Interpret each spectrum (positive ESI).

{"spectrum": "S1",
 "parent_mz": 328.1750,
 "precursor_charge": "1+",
 "peaks": [[57.0705, 76, "C4H9+"], [74.0970, 999], [107.0855, 82, "C8H11+"], [119.0857, 91, "C9H11+"], [145.0652, 67, "C10H9O+"], [157.1013, 73, "C12H13+"], [187.1125, 85, "C13H15O+"], [203.1066, 420, "C13H15O2+"], [215.1071, 70, "C14H15O2+"], [225.1271, 78], [249.1119, 77, "C14H17O4+ (C2H9NO2 lost)"], [267.1753, 79], [285.1835, 139], [300.1959, 278]]}
Call: Ion formula probably C16H26NO6+. This ion alone may not settle the call. Estimated probability 0.74. Retention time: 204 s.

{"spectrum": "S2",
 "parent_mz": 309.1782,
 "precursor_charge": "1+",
 "peaks": [[59.0498, 717, "C3H7O+"], [74.0970, 674, "C4H12N+"], [107.0858, 166, "C8H11+"], [109.1013, 87, "C8H13+"], [119.0856, 123, "C9H11+"], [121.1016, 96], [145.1010, 114], [159.1170, 80], [205.1219, 97, "C13H17O2+"], [245.1170, 87], [247.1326, 79], [250.1412, 582, "C12H21NNaO3+ (C2H5NO lost)"], [251.1452, 83], [309.1779, 999, "C14H26N2NaO4+ precursor"]]}
Call: Ion formula probably C14H26N2NaO4+. This ion alone may not settle the call. Estimated probability 0.60. Retention time: 204 s.

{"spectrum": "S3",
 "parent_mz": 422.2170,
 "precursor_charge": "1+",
 "peaks": [[57.0706, 92, "C4H9+"], [60.0451, 125, "C2H6NO+"], [74.0970, 999, "C4H12N+"], [75.1001, 41], [107.0856, 48, "C8H11+"], [133.1009, 36], [149.0960, 34], [159.1163, 38], [253.1575, 31], [255.1730, 31], [299.1617, 32], [344.1849, 31], [404.2065, 77, "C22H30NO6+ (H2O lost)"], [422.2145, 192, "C22H32NO7+ precursor"]]}
Call: Ion formula probably C22H32NO7+. Estimated probability 0.51. Retention time: 203 s.

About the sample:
Source given for the study: environmental samples
Acquired on: Q Exactive HF
Study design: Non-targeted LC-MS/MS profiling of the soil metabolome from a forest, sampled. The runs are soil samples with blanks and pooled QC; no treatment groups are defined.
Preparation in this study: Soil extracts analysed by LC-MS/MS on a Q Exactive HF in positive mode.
Method: positive mode LC-MS/MS, Q Exactive HF
Setting: forest
Material: forest soil
Dataset: Tuebingen Forest Soil Meta-Metabolome
